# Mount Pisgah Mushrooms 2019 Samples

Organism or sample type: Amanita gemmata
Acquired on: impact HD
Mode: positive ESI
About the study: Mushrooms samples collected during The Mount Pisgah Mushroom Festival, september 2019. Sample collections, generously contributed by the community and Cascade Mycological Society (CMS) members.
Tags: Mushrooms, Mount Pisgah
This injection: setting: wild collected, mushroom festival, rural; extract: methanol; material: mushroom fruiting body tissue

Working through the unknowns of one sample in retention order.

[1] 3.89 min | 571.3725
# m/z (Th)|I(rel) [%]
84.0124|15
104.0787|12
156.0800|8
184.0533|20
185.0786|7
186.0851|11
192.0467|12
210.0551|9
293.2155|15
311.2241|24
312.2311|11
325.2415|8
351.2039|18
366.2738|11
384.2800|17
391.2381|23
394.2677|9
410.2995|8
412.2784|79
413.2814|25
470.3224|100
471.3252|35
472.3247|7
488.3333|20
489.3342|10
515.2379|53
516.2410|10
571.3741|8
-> Small ions: 156.0800 C11H10N+.

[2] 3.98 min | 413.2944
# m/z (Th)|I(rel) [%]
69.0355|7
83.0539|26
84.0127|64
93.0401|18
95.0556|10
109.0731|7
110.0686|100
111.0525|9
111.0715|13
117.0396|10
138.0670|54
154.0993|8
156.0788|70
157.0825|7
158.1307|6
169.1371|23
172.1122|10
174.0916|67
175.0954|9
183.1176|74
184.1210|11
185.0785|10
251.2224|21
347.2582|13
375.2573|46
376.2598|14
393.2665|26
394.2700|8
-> Small ions: 172.1122 C12H14N+.

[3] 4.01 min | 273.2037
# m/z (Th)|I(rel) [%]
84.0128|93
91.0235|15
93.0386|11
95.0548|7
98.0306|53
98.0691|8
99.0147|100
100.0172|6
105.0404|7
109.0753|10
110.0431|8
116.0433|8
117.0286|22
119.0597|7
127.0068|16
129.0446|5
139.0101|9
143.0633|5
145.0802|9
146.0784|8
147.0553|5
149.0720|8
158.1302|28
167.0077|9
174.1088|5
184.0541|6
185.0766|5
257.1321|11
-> Small ions: 109.0753 C6H9N2+.

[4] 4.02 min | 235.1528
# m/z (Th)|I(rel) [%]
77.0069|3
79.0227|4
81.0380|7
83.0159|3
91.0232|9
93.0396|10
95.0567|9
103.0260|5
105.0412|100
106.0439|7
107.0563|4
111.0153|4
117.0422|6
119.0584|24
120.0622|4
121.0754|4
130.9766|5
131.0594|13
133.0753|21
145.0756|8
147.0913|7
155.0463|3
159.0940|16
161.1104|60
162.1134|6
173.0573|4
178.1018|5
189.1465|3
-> Small ions: 133.0753 C8H9N2+.

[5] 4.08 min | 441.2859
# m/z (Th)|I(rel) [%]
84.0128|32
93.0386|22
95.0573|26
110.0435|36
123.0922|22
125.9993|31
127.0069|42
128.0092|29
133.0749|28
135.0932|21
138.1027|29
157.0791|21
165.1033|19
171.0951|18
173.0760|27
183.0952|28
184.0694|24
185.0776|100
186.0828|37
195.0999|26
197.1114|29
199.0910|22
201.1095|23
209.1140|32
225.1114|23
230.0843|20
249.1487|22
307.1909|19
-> Small ions: 123.0922 C7H11N2+.

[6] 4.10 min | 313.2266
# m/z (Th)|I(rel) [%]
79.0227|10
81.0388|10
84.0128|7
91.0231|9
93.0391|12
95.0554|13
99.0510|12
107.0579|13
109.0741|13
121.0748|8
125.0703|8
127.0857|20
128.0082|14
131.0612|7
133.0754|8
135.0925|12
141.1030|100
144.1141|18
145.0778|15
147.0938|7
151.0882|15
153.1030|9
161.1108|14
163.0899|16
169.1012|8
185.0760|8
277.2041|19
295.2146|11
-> Losses from the precursor: H2O to 295.2146, 2 H2O to 277.2041. Small ions: 169.1012 C13H13+, 153.1030 C8H13N2O+, 141.1030 C7H13N2O+, 133.0754 C8H9N2+. Candidate ion formulas, none certain: C20H29N2O+, score 0.27.

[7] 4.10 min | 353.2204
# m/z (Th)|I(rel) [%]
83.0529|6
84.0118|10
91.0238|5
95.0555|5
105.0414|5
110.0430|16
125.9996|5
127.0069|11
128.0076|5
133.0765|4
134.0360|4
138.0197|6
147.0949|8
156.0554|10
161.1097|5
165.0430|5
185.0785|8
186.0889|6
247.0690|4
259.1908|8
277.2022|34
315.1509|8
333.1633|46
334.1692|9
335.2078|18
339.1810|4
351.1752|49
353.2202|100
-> Ion formula probably C20H30N2NaO2+. A better scan would help confirm this.

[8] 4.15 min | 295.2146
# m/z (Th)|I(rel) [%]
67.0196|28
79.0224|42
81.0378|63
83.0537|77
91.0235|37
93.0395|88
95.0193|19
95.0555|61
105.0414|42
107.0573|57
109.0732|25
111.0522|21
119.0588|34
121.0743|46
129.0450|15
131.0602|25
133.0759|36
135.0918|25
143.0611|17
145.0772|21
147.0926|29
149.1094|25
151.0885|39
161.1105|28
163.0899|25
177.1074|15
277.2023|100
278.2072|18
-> Losses from the precursor: H2O to 277.2023. Small ions: 135.0918 C8H11N2+, 133.0759 C8H9N2+, 131.0602 C8H7N2+.

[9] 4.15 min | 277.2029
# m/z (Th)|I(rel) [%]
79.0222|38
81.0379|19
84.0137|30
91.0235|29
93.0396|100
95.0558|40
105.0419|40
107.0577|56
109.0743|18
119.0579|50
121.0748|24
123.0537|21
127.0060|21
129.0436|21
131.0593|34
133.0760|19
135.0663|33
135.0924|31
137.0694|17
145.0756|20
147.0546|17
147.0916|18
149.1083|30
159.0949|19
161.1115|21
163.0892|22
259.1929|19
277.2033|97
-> Small ions: 147.0916 C9H11N2+, 145.0756 C9H9N2+, 133.0760 C8H9N2+.

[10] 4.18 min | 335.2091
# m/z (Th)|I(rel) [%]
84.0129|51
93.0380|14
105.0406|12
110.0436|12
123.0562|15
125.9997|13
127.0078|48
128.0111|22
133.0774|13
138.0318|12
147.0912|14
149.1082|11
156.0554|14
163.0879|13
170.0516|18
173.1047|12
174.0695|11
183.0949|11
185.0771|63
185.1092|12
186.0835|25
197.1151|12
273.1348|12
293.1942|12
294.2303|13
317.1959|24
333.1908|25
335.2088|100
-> Small ions: 147.0912 C9H11N2+.

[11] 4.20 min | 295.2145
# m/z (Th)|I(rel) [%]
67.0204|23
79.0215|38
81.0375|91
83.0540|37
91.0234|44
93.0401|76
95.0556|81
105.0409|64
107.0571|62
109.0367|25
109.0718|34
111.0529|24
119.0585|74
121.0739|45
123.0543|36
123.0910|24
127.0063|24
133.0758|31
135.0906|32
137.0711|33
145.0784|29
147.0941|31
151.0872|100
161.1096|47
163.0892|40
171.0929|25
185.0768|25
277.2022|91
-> Losses from the precursor: H2O to 277.2022. Small ions: 137.0711 C7H9N2O+, 133.0758 C8H9N2+, 123.0910 C7H11N2+.

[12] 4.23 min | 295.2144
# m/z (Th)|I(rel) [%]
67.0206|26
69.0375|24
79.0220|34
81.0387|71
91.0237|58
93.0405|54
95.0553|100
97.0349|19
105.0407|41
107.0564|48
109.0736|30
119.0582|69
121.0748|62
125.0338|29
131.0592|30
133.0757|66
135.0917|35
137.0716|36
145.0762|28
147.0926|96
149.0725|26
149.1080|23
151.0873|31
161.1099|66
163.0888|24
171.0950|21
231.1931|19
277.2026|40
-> Losses from the precursor: H2O to 277.2026. Small ions: 145.0762 C9H9N2+, 135.0917 C8H11N2+, 133.0757 C8H9N2+.

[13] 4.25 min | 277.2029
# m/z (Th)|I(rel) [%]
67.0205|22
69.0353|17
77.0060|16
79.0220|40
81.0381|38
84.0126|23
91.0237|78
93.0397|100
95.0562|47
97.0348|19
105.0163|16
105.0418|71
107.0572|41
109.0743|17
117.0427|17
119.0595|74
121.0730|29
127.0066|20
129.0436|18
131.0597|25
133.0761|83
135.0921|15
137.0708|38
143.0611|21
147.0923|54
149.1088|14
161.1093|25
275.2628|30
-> Small ions: 135.0921 C8H11N2+, 133.0761 C8H9N2+, 131.0597 C8H7N2+, 119.0595 C7H7N2+.

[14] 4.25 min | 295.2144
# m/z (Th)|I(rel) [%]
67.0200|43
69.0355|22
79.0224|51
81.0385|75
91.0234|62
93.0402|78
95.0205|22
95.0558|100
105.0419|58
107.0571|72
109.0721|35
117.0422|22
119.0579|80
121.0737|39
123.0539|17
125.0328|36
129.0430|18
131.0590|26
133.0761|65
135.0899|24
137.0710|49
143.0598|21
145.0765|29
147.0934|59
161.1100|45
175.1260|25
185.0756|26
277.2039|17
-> Losses from the precursor: H2O to 277.2039. Small ions: 143.0598 C9H7N2+, 137.0710 C7H9N2O+, 133.0761 C8H9N2+.

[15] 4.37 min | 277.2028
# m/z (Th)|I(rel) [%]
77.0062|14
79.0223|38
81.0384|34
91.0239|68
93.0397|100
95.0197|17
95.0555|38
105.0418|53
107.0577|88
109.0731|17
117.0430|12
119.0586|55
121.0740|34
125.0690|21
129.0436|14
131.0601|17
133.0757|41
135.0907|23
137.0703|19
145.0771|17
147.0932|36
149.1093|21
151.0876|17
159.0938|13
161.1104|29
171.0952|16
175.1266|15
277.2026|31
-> Small ions: 133.0757 C8H9N2+, 131.0601 C8H7N2+.

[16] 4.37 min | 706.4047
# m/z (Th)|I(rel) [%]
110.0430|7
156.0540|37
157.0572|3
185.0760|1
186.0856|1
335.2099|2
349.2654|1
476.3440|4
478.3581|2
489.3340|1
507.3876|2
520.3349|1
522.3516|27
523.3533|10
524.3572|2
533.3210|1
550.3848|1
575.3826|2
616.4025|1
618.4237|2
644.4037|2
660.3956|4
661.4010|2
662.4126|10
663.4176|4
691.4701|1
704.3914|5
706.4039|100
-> Losses from the precursor: CO2 to 662.4126, CH2O2 to 660.3956.

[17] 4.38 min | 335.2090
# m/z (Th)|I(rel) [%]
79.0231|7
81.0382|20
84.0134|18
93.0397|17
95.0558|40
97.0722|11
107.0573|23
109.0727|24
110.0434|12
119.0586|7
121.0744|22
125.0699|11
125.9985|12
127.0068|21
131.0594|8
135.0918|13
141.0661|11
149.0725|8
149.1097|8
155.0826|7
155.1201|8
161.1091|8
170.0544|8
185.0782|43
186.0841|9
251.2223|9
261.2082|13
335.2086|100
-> Losses from the precursor: C2H2O3 to 261.2082. Small ions: 141.0661 C6H9N2O2+, 135.0918 C8H11N2+.

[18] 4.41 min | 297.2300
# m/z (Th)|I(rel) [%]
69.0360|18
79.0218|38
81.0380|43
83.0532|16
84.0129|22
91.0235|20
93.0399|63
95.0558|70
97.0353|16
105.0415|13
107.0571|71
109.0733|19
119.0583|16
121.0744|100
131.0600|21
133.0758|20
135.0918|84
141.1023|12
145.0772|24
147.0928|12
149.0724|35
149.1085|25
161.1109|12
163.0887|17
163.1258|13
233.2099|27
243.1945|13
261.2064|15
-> Small ions: 141.1023 C7H13N2O+, 135.0918 C8H11N2+, 133.0758 C8H9N2+.

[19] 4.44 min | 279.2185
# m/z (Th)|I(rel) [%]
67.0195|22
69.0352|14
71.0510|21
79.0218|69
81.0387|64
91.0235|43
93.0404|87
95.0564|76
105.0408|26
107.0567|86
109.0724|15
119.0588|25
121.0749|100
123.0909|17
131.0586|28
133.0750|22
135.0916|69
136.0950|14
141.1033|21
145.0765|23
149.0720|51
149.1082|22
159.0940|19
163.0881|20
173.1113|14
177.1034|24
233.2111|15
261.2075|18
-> Losses from the precursor: H2O to 261.2075. Small ions: 135.0916 C8H11N2+, 123.0909 C7H11N2+.
